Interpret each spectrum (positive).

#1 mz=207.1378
81.0700;14 C6H9+ | 84.9598;16 | 93.0699;19 C7H9+ | 105.0699;12 C8H9+ |
115.9641;100 | 133.1012;19 C10H13+ (C3H6O2 lost) | 133.9747;25 | 147.1169;43 C11H15+ (C2H4O2 lost) |
161.1328;16 C12H17+ (CH2O2 lost) | 207.1382;18 C13H19O2+ precursor
Best ion formula, uncertain: C13H19O2+. (p = 0.79). Eluted at 6.6 min.

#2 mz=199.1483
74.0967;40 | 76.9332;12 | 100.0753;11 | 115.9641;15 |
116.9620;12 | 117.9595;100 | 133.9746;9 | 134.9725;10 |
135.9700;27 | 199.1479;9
Unknown. Eluted at 7.6 min.

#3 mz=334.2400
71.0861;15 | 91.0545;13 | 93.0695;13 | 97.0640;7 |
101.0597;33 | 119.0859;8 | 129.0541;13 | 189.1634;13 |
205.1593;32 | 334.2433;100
Tentative formulas, best first: C17H36NO3S+ (80% of fragment height). Fragments with one fitting formula: 119.0859 C9H11+, 101.0597 C5H9O2+, 93.0695 C7H9+, 91.0545 C7H7+, 71.0861 C5H11+. Often a marker: 91.0545 (benzyl or tropylium); isomers are possible. Eluted at 7.8 min.

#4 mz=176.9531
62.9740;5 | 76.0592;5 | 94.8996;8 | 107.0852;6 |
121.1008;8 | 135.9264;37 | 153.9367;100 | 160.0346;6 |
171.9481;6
Likely inorganic or metal-containing ion. (p = 0.80). Eluted at 8.3 min.

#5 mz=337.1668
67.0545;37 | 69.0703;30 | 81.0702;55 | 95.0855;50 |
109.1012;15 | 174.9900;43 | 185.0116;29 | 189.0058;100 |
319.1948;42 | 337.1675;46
Fragments with one fitting formula: 109.1012 C8H13+, 95.0855 C7H11+, 81.0702 C6H9+, 69.0703 C5H9+, 67.0545 C5H7+. Eluted at 6.7 min.

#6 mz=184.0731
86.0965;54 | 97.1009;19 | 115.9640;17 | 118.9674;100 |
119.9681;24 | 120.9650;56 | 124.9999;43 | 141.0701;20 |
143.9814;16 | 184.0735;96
The ion is C5H15NO4P+. Some main peaks are unassigned, so the spectrum may be mixed. Eluted at 6.8 min.

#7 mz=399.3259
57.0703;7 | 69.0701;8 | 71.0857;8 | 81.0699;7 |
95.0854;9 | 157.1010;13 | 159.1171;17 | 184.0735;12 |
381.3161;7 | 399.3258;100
Neutral losses: H2O to 381.3161. Fragments with one fitting formula: 159.1171 C12H15+, 157.1010 C12H13+, 95.0854 C7H11+, 81.0699 C6H9+, 71.0857 C5H11+, 69.0701 C5H9+, 57.0703 C4H9+. Eluted at 7.8 min.

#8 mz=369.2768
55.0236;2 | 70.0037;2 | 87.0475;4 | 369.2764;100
The ion is C23H38NaO2+. This ion alone may not settle the call. Eluted at 8.2 min.

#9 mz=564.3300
95.0856;9 C7H11+ | 101.0232;8 C4H5O3+ | 145.9389;5 | 175.0603;18 C7H11O5+ |
184.0734;9 C5H15NO4P+ | 292.2990;55 C20H38N+ | 293.3078;5 | 390.2772;100 C20H41NO4P+ |
391.2802;8 | 398.1460;5
A weak lead: PE 22:2;O, C27H50NO9P, [M+H]+. This scan alone may not settle the call. (p = 0.64). Eluted at 6.6 min.

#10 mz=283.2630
57.0704;85 C4H9+ | 69.0702;100 C5H9+ | 81.0699;95 C6H9+ | 83.0857;43 C6H11+ |
88.0756;39 | 95.0856;95 C7H11+ | 97.1012;93 C7H13+ | 109.1012;36 C8H13+ |
231.8997;46 | 283.2626;41 C18H35O2+ precursor
Ion C18H35O2+, likely [M+H]+ of C18H34O2; structure open. (p = 0.77). Eluted at 8.4 min.

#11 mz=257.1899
140.0679;24 | 143.0853;10 C11H11+ | 145.1011;21 C11H13+ | 169.1013;9 C13H13+ (C5H12O lost) |
187.1117;21 C13H15O+ (C5H10 lost) | 201.1273;10 C14H17O+ (C4H8 lost) | 217.1969;9 | 233.9001;35 |
239.1786;7 C18H23+ (H2O lost) | 257.1899;100 C18H25O+ precursor
Best ion formula, uncertain: C18H25O+. (p = 0.84). Eluted at 7.4 min.
Structure candidates for C18H24O [M+H]+, most likely first: 5,5,8,8-tetramethyl-3,4,6,7-tetrahydro-2H-anthracen-1-one, CC1(C)CCC(C)(C)c2cc3c(cc21)CCCC3=O: 0.13; 4,6,6,7,8,8-hexamethyl-2,7-dihydro-1H-as-indacen-3-one, Cc1cc2c(c3c1C(=O)CC3)C(C)(C)C(C)C2(C)C: 0.07; CC(=O)C=Cc1ccc2c(c1)C(C)(C)CCC2(C)C: 0.06; something else: 0.74

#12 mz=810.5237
86.0964;22 C5H12N+ | 146.9818;14 | 184.0734;100 C5H15NO4P+ | 627.4601;5
Ion C44H77NO10P+, likely [M+H]+ of C44H76NO10P; structure open. (p = 0.89). Eluted at 7.9 min.
Structure candidates, most likely first: CCCCCCCCCCCCCCCC(=O)OCC(COP(=O)([O-])OCC[N+](C)(C)C)OC(=O)CCCC=CCC1C=CC(=O)C1=CC1OC1CCCCC as [M+H]+: 0.04; CCCCCC=CC=CC(=O)CCCCCCCC(=O)OC(COC(=O)CCCCCCCCc1oc(CCC)c(C)c1C)COP(=O)(O)OCC[N+](C)(C)C as [M+H]+: 0.03; CCC=CCC(O)C=CC=CCCCCCCCC(=O)OC(COC(=O)CCCCCCCCc1oc(CCC)c(C)c1C)COP(=O)(O)OCC[N+](C)(C)C as [M+H]+: 0.03; CCC=CCC(O)C=CC=CCCCCCCCC(=O)OCC(COP(=O)(O)OCC[N+](C)(C)C)OC(=O)CCCCCCCCc1oc(CCC)c(C)c1C as [M+H]+: 0.03; something else: 0.87

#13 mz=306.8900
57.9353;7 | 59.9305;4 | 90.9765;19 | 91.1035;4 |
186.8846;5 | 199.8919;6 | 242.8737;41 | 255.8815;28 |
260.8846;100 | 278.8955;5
Likely inorganic or metal-containing ion. (p = 0.80). Eluted at 11.8 min.

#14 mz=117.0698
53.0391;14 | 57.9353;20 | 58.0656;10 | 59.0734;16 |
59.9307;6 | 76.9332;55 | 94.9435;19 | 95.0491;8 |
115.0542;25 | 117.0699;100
Best ion formula, uncertain: C9H9+. May be an in-source fragment. Eluted at 6.5 min.

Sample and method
Source: Mus musculus
Acquired on: Q Exactive
Preparation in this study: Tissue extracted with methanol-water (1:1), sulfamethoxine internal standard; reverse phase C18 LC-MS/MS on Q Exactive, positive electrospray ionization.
Sex: female
Material: kidney
Extract: methanol-water (1:1)
Method: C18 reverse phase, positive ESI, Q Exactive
Project: ABX 3D Mouse Plates 17-21
Accession: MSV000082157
